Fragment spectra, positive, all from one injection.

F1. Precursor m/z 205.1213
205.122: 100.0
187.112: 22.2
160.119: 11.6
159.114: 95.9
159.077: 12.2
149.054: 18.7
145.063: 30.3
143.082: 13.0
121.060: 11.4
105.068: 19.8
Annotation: Peaks explained: 187.112 C13H15O+, 145.063 C10H9O+, 105.068 C8H9+. The ion is C13H17O2+. RT = 1.8 min

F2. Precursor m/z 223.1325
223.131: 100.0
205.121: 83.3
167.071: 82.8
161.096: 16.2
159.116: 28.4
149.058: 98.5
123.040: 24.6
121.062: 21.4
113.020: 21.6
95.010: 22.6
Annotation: The ion is C13H19O3+. A better scan would help confirm this. Estimated probability 0.95. RT = 1.8 min

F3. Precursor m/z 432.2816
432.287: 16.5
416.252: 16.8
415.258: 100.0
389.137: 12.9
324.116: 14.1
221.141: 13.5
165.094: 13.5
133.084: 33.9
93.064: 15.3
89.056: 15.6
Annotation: Best ion formula, uncertain: C18H42NO10+. A better scan would help confirm this. RT = 1.9 min

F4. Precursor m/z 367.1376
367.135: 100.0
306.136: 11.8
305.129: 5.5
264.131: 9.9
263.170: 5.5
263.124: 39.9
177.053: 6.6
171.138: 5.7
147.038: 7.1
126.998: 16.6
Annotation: The ion is C16H24NaO8+. A better scan would help confirm this. RT = 1.8 min

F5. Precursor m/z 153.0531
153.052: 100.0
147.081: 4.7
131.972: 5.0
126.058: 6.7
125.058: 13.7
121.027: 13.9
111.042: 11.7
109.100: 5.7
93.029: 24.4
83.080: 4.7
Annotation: Best ion formula, uncertain: C8H9O3+. A better scan would help confirm this. RT = 1.9 min

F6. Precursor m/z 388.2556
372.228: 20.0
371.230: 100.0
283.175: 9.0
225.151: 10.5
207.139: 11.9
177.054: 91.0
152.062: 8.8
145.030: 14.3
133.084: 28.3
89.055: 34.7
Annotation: The ion is C16H38NO9+. A better scan would help confirm this. RT = 1.8 min

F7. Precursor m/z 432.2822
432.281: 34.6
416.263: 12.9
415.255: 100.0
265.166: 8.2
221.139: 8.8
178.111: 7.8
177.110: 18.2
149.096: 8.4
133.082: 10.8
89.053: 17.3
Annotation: Best ion formula, uncertain: C18H42NO10+. Another ion of the same compound would help confirm this. Estimated probability 0.65. RT = 1.9 min

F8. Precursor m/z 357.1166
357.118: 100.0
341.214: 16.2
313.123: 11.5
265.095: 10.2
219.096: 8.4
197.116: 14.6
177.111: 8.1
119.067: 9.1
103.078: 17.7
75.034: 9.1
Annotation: Best ion formula, uncertain: C16H21O9+. Possibly formed in the source. RT = 1.9 min

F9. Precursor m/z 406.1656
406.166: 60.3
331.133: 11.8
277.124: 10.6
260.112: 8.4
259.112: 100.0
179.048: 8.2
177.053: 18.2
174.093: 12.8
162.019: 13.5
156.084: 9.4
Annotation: The ion is C24H24NO5+. A better scan would help confirm this. Estimated probability 0.90. RT = 1.6 min

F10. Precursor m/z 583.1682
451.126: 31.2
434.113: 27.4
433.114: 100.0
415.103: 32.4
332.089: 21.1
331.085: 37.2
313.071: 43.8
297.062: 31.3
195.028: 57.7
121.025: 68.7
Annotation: Fragment formulas: 313.071 C17H13O6+, 195.028 C9H7O5+. Ion C26H31O15+, likely [M+H]+ of C26H30O15; structure open. Estimated probability 0.81. RT = 1.7 min

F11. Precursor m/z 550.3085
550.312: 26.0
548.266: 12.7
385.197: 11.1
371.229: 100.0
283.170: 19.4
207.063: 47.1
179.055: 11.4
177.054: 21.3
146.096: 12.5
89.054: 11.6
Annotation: The ion is C22H48NO14+. Likely class: Organooxygen compounds. A better scan would help confirm this. Estimated probability 0.95. RT = 1.7 min

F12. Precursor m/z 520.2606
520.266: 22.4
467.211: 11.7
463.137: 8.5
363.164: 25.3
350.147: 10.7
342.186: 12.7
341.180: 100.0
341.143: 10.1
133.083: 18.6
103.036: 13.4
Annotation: Best ion formula, uncertain: C20H42NO14+. A better scan would help confirm this. Estimated probability 0.73. RT = 1.6 min.
Chance of each structure for C20H38O14 [M+NH4]+: 0.10 O=C(O)COCCOCCOCCOCCOCCOCCOC1OC(CO)C(O)C(O)C1O (in silico); 0.90 something else

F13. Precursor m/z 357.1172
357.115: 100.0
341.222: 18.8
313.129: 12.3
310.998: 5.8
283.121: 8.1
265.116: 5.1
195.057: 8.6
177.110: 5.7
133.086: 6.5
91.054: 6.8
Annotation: Best ion formula, uncertain: C16H21O9+. Possibly formed in the source. RT = 1.9 min

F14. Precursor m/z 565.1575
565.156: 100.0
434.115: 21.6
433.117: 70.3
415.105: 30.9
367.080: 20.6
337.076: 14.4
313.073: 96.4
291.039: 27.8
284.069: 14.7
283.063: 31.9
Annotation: Fragment formulas: 313.073 C10H17O11+, 283.063 C9H15O10+. Tentatively O=c1cc(-c2ccc(O)cc2)oc2c(C3OC(CO)C(O)C(O)C3OC3OC(CO)C(O)C3O)c(O)cc(O)c12 or a related isomer (C26H28O14, [M+H]+). Estimated probability 0.52. RT = 1.8 min.
Chance of each structure for C26H28O14 [M+H]+: 0.10 Isovitexin 2''-O-arabinoside, O=c1cc(-c2ccc(O)cc2)oc2cc(O)c(C3OC(CO)C(O)C(O)C3OC3OCC(O)C(O)C3O)c(O)c12; 0.06 O=c1cc(-c2ccc(O)cc2)oc2c(C3OC(CO)C(O)C(O)C3OC3OCC(O)C(O)C3O)c(O)cc(O)c12; 0.04 O=c1cc(-c2ccc(O)cc2)oc2c(C3OC(CO)C(O)C(O)C3OC3OC(CO)C(O)C3O)c(O)cc(O)c12; 0.80 something else

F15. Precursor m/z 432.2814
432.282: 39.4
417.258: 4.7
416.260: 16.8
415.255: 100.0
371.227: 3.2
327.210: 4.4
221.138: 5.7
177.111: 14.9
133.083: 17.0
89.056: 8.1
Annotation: Fragments: 415.255 C18H39O10+, 221.138 C10H21O5+, 177.111 C8H17O4+. [M+NH4]+ of C18H38O10, probably Nonaethylene glycol, OCCOCCOCCOCCOCCOCCOCCOCCOCCO. Likely class: Organooxygen compounds. Estimated probability 0.84. RT = 2.0 min.
Chance of each structure for C18H38O10 [M+NH4]+: 0.84 Nonaethylene glycol, OCCOCCOCCOCCOCCOCCOCCOCCOCCO; 0.16 something else

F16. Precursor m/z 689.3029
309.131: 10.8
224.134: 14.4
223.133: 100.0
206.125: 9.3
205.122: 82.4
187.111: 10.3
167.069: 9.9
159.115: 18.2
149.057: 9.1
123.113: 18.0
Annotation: Fragment formulas: 309.131 C16H21O6+, 223.133 C13H19O3+, 205.122 C13H17O2+, 159.115 C12H15+. Best ion formula, uncertain: C32H49O16+. Estimated probability 0.62. RT = 1.8 min

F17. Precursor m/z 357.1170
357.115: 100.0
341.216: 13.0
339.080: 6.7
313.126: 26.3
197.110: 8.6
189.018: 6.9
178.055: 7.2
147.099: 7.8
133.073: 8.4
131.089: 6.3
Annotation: Mass differences fit CO2 to 313.126. RT = 2.0 min

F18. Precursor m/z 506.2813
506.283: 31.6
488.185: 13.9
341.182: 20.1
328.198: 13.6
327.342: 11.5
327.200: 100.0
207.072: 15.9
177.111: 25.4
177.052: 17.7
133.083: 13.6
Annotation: The ion is C20H44NO13+. Likely class: Organooxygen compounds. A better scan would help confirm this. Estimated probability 0.92. RT = 1.6 min

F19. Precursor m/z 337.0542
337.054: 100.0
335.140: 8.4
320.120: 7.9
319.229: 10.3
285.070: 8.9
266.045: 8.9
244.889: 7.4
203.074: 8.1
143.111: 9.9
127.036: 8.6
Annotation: The ion is C13H14NaO9+. Another ion of the same compound would help confirm this. RT = 1.6 min

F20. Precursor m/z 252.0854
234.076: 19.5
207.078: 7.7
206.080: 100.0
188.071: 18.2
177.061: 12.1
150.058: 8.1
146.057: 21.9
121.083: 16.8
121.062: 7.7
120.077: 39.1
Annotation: Tentatively n-carboxyacetyl-d-phenylalanine, O=C(O)CC(=O)NC(Cc1ccccc1)C(=O)O (C12H13NO5, [M+H]+). A better scan would help confirm this. Estimated probability 0.63. RT = 1.9 min.
Chance of each structure for C12H13NO5 [M+H]+: 0.63 n-carboxyacetyl-d-phenylalanine, O=C(O)CC(=O)NC(Cc1ccccc1)C(=O)O; 0.37 something else

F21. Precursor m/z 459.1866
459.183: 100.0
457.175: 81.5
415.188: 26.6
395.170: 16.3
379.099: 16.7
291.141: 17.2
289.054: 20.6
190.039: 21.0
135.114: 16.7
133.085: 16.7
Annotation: Mass differences fit CH2O2 + H2O to 395.170. RT = 1.9 min

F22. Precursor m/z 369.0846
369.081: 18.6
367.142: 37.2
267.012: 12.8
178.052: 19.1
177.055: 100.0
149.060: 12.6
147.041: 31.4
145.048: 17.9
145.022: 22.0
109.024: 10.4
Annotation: Best ion formula, uncertain: C16H17O10+. A better scan would help confirm this. Estimated probability 0.78. RT = 1.5 min

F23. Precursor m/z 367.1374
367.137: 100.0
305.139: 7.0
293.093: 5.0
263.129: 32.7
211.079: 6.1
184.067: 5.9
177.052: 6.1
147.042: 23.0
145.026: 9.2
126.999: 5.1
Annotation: Best ion formula, uncertain: C16H24NaO8+. A better scan would help confirm this. Estimated probability 0.73. RT = 1.8 min

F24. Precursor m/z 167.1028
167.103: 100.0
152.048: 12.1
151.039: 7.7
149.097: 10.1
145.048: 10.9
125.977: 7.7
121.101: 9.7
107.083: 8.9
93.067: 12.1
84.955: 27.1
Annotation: Best ion formula, uncertain: C6H11N6+. A better scan would help confirm this. RT = 1.9 min

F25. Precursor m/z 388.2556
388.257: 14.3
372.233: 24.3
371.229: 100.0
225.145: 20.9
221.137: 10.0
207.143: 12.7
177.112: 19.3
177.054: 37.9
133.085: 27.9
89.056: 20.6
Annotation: [M+NH4]+ of C16H34O9, probably Octaethylene glycol, OCCOCCOCCOCCOCCOCCOCCOCCO. Likely class: Organooxygen compounds. A better scan would help confirm this. Estimated probability 0.85. RT = 1.8 min.
Chance of each structure for C16H34O9 [M+NH4]+: 0.85 Octaethylene glycol, OCCOCCOCCOCCOCCOCCOCCOCCO; 0.15 something else

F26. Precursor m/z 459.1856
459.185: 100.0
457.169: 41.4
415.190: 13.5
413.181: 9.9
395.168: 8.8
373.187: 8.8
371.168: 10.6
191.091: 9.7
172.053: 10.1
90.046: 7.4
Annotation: Mass differences fit CH2O2 to 413.181, CH2O2 + H2O to 395.168, C3H2O3 to 373.187. RT = 1.9 min

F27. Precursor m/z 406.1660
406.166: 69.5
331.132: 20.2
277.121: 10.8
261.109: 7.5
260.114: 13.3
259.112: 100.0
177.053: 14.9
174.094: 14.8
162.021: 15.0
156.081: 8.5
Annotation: Best ion formula, uncertain: C24H24NO5+. A better scan would help confirm this. Estimated probability 0.82. RT = 1.6 min

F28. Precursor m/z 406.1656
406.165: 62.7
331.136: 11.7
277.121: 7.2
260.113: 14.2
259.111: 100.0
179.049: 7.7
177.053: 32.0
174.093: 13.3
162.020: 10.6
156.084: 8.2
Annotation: The ion is C24H24NO5+. A better scan would help confirm this. Estimated probability 0.91. RT = 1.6 min

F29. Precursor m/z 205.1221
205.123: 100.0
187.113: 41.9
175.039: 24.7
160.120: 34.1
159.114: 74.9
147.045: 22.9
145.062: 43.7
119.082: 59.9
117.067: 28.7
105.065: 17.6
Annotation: Fragments: 187.113 C13H15O+, 147.045 C9H7O2+. The ion is C13H17O2+. Much of the strong signal is not assigned to this ion. RT = 1.8 min

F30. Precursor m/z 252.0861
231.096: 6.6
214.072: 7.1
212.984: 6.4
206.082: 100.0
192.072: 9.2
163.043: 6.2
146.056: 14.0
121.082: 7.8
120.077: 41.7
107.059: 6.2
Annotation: Tentatively n-carboxyacetyl-d-phenylalanine, O=C(O)CC(=O)NC(Cc1ccccc1)C(=O)O (C12H13NO5, [M+H]+). A better scan would help confirm this. Estimated probability 0.58. RT = 1.9 min.
Chance of each structure for C12H13NO5 [M+H]+: 0.58 n-carboxyacetyl-d-phenylalanine, O=C(O)CC(=O)NC(Cc1ccccc1)C(=O)O; 0.42 something else

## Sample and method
Organism: Citrus sinensis
Mass spectrometer: maXis 4G
Extract: ethanol (100%)
Material: leaf
Project: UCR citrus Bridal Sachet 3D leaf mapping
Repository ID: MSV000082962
